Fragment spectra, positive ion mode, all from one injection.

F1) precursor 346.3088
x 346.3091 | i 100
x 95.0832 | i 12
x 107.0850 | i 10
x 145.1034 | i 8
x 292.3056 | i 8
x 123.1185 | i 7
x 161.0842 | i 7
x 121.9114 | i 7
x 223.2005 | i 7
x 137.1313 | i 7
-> Tentative composition C23H40NO+. A better scan would help confirm this. tR 12.0 min.

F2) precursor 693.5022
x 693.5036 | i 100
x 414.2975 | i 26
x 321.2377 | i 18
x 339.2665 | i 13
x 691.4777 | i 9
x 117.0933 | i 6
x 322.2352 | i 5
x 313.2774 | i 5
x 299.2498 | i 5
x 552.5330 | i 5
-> Ion formula C42H70NaO6+; adduct and structure open. Another ion of the same compound would help confirm this. tR 12.9 min.

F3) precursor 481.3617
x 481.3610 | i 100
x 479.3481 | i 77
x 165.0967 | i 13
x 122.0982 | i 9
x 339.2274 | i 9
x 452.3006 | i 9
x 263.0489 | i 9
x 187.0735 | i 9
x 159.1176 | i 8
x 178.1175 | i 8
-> Low-mass fragments fit 159.1176 C12H15+. Tentative formulas, best first: C27H49N2O5+ (score 0.17, explains 54%). tR 12.0 min.

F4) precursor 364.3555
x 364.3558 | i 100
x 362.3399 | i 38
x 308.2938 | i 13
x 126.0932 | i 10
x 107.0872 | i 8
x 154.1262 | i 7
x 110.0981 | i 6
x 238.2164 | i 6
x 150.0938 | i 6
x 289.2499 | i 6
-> Losses from the precursor: C4H8 to 308.2938. Tentative formulas, best first: C24H46NO+ (score 0.18, explains 29%). tR 12.8 min.

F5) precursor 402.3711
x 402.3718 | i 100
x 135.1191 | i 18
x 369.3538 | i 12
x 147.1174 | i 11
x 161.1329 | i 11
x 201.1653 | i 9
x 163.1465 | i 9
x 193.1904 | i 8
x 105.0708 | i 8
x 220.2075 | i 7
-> Tentative composition C27H48NO+. tR 13.2 min.

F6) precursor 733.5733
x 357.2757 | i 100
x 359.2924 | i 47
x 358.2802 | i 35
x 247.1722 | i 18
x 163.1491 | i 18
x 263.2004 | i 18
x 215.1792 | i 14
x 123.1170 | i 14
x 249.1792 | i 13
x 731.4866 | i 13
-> Tentative composition C48H77O5+. A better scan would help confirm this. tR 12.7 min.

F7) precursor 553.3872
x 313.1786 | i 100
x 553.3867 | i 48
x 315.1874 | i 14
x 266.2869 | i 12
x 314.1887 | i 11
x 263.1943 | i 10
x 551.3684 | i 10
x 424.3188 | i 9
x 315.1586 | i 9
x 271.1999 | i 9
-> Tentative composition C30H58NaO5S+. A better scan would help confirm this. tR 13.4 min.

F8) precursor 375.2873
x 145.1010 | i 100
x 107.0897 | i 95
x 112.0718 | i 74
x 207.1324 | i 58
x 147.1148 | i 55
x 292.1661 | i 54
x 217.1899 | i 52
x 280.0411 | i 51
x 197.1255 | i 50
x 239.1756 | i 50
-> Tentative composition C24H39O3+. Some main peaks are unassigned, so the spectrum may be mixed. tR 13.1 min.

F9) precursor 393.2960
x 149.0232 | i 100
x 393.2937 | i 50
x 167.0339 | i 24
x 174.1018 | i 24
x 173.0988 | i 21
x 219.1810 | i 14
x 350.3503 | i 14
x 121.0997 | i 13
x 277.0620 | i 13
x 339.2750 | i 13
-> Tentative composition C22H42NaO4+. A better scan would help confirm this. tR 12.7 min.

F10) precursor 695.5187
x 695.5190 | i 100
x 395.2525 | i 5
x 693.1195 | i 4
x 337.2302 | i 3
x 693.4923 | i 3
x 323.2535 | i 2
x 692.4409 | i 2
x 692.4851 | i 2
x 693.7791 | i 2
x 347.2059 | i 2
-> Ion formula C42H72NaO6+; adduct and structure open. Another ion of the same compound would help confirm this. tR 12.8 min.

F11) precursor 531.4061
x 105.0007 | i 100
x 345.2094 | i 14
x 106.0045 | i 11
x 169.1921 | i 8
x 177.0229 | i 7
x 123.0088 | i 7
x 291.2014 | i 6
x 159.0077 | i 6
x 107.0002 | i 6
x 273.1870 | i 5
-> Likely CCCCCCCCCCCCOC(=O)CCSCCC(=O)OCCCCCCC(O)CCCCC or a close isomer (C30H58O5S, [M+H]+). Confidence 0.75. tR 13.3 min.
Structure candidates for C30H58O5S [M+H]+, most likely first: Didodecyl 3,3'-sulphinylbispropionate, CCCCCCCCCCCCOC(=O)CC[S+]([O-])CCC(=O)OCCCCCCCCCCCC 21%; CCCCCCCCCCCCOC(=O)CCSCCC(=O)OCCCCCCC(O)CCCCC 4%; something else 75%
Peak assignments: 105.0007 = C3H5O2S+; 273.1870 = C15H29O2S+; 345.2094 = C18H33O4S+

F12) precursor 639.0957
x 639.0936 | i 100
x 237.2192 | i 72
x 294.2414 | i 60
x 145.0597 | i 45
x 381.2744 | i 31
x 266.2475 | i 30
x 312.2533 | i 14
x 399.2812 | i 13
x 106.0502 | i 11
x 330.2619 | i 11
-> Low-mass fragments fit 106.0502 C3H8NO3+. tR 13.2 min.

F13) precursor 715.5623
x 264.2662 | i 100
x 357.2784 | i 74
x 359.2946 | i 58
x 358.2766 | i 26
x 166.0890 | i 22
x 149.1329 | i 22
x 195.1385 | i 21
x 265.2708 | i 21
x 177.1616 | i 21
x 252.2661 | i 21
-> Low-mass fragments fit 149.1329 C11H17+. tR 12.7 min.

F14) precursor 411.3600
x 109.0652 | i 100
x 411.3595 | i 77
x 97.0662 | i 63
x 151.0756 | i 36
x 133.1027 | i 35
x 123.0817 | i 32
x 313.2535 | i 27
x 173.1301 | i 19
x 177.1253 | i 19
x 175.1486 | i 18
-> Tentative composition C29H47O+. tR 13.2 min.

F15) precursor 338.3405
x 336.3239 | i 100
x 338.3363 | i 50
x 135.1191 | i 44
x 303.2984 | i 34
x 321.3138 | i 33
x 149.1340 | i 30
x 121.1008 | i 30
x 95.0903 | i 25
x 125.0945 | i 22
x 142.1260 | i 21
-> Losses from the precursor: NH3 to 321.3138. Low-mass fragments fit 121.1008 C9H13+. tR 12.3 min.

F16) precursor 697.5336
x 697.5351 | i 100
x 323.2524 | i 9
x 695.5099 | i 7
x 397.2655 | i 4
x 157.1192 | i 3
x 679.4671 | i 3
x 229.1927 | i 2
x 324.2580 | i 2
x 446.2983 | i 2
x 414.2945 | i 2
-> Tentative composition C42H74NaO6+. Another ion of the same compound would help confirm this. tR 13.1 min.

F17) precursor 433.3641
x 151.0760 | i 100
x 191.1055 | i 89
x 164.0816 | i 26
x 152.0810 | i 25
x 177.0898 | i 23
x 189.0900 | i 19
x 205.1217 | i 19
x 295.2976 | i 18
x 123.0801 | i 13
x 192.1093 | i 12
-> Tentative composition C28H49O3+. Another ion of the same compound would help confirm this. tR 12.6 min.

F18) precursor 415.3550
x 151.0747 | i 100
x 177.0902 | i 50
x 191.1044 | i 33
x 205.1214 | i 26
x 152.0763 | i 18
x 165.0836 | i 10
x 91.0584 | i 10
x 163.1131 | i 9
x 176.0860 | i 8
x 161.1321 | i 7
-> Tentative composition C28H47O2+. Confidence 0.61. tR 12.6 min.
Structure candidates for C28H46O2 [M+H]+, most likely first: CC(C)=CCCC(C)CCCC(C)CCCC1(C)CCc2cc(O)c(C)c(C)c2O1 14%; CC(=CCCC(C)CCCC1(C)CCc2cc(O)c(C)c(C)c2O1)CCCC(C)C 8%; CC(=CCCC1(C)CCc2cc(O)c(C)c(C)c2O1)CCCC(C)CCCC(C)C 7%; CC(=CCCC(C)CCCC1(C)CCc2c(C)c(O)cc(C)c2O1)CCCC(C)C 7%; CC(C)=CCCC(C)CCCC(C)CCCC1(C)CCc2c(C)c(O)cc(C)c2O1 6%; something else 58%
Peak assignments: 151.0747 = C9H11O2+; 161.1321 = C12H17+; 177.0902 = C11H13O2+; 205.1214 = C13H17O2+

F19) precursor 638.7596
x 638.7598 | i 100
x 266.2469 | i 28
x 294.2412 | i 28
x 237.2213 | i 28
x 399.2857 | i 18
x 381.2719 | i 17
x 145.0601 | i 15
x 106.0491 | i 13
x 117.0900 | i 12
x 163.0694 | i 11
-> Low-mass fragments fit 145.0601 C5H9N2O3+, 106.0491 C3H8NO3+. tR 13.2 min.

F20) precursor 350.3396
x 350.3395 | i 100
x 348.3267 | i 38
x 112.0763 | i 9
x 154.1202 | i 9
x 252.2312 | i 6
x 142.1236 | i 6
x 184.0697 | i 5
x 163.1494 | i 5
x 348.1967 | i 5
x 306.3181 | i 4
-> Tentative composition C23H44NO+. A better scan would help confirm this. tR 12.5 min.

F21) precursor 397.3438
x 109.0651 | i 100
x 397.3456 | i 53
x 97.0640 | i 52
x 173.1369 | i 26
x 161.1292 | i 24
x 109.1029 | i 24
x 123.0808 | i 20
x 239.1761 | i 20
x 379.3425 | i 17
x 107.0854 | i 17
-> Ion formula C28H45O+; adduct and structure open. A better scan would help confirm this. tR 13.0 min.

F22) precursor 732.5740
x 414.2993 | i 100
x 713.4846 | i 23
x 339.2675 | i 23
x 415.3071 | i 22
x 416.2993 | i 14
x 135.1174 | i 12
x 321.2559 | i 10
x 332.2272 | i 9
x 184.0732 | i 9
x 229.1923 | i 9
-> Tentative composition C44H78NO7+. Confidence 0.82. tR 12.4 min.
Peak assignments: 135.1174 = C10H15+; 321.2559 = C24H33+; 339.2675 = C24H35O+; 414.2993 = C26H40NO3+; 415.3071 = C23H43O6+; 416.2993 = C22H42NO6+

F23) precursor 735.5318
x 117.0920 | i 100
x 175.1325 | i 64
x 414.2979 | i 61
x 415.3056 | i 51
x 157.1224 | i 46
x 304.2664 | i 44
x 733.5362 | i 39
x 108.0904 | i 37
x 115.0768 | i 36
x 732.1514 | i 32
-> Tentative composition C41H77NaO7P+. Another ion of the same compound would help confirm this. tR 12.4 min.

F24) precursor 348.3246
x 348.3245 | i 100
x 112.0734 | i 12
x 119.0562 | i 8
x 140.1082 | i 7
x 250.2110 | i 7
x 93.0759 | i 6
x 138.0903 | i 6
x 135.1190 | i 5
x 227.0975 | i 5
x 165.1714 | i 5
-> Tentative composition C23H42NO+. This spectrum alone may not be enough to confirm it. tR 12.5 min.

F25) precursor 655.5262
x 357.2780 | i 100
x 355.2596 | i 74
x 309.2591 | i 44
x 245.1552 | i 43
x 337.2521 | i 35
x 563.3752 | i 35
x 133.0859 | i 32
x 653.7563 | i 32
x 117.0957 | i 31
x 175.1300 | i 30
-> Tentative composition C42H71O5+. Some main peaks are unassigned, so the spectrum may be mixed. tR 12.8 min.

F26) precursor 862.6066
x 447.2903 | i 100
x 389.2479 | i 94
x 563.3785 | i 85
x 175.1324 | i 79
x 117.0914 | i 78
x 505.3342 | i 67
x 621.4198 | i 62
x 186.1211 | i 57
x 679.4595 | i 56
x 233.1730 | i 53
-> Low-mass fragments fit 117.0914 C6H13O2+. tR 13.2 min.

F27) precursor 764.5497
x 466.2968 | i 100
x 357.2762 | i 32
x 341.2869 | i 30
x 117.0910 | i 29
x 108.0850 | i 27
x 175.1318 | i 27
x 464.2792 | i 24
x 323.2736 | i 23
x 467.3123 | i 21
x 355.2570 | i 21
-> Low-mass fragments fit 117.0910 C6H13O2+. tR 12.6 min.

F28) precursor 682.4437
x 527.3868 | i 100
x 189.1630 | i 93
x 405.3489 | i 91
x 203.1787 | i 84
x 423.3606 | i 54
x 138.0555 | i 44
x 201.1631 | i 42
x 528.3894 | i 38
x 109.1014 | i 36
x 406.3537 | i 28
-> Tentatively 7-Epizucchini factor A, CC1(COC(=O)c2ccccc2)CCC2(C)CCC3(C)C4=C(CCC3(C)C2C1)C1(C)CCC(OC(=O)c2ccc(N)cc2)C(C)(C)C1CC4O or a related isomer (C44H59NO5, [M+H]+). Confidence 0.51. tR 12.0 min.
Structure candidates for C44H59NO5 [M+H]+, most likely first: 7-Epizucchini factor A, CC1(COC(=O)c2ccccc2)CCC2(C)CCC3(C)C4=C(CCC3(C)C2C1)C1(C)CCC(OC(=O)c2ccc(N)cc2)C(C)(C)C1CC4O 42%; something else 58%
Peak assignments: 109.1014 = C8H13+; 138.0555 = C7H8NO2+; 189.1630 = C14H21+; 201.1631 = C15H21+; 203.1787 = C15H23+; 423.3606 = C30H47O+; 527.3868 = C37H51O2+

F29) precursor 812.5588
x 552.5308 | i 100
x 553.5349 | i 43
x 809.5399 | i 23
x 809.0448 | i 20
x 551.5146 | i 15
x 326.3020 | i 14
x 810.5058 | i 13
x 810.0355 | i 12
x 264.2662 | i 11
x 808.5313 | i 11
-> Tentative composition C41H83NO12P+. A better scan would help confirm this. tR 12.2 min.

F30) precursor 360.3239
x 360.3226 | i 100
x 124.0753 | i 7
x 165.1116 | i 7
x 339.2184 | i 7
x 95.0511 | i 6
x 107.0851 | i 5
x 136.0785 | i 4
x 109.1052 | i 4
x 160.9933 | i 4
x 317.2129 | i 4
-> Ion formula C22H43NNaO+; adduct and structure open. Another ion of the same compound would help confirm this. tR 12.3 min.

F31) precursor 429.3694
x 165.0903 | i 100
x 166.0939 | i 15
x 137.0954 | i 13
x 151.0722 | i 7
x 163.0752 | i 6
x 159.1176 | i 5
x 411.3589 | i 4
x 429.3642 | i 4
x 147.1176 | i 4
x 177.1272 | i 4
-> Ion formula C29H49O2+; adduct and structure open. A better scan would help confirm this. Confidence 0.93. tR 12.3 min.
Peak assignments: 137.0954 = C9H13O+; 147.1176 = C11H15+; 159.1176 = C12H15+; 163.0752 = C10H11O2+; 165.0903 = C10H13O2+; 177.1272 = C12H17O+

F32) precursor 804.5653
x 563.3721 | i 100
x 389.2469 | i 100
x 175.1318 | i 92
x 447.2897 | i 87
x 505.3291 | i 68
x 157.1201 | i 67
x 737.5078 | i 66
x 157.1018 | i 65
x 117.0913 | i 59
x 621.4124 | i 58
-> Low-mass fragments fit 157.1018 C12H13+, 117.0913 C6H13O2+. tR 12.8 min.

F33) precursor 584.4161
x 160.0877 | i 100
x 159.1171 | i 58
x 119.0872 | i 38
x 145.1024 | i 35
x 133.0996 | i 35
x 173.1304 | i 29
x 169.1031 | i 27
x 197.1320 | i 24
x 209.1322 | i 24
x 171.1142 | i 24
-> Low-mass fragments fit 159.1171 C12H15+. tR 12.2 min.

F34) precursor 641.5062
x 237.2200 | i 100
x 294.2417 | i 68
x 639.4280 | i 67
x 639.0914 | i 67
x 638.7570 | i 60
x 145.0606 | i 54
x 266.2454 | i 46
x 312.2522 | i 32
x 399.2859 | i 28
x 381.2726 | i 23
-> Tentatively CCCCCCCCCCCC(=O)OC(CCCCCCCCCC)CCCCCCCC(=O)NCC(=O)NC(CO)C(=O)O or a related isomer (C36H68N2O7, [M+H]+). Confidence 0.52. tR 13.2 min.
Peak assignments: 145.0606 = C5H9N2O3+; 237.2200 = C16H29O+; 294.2417 = C18H32NO2+; 312.2522 = C18H34NO3+; 399.2859 = C21H39N2O5+

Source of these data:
Source: Homo sapiens
Instrument: maXis
Method: aqueous extract, maXis
Material: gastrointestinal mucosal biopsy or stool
Title: Human dataset
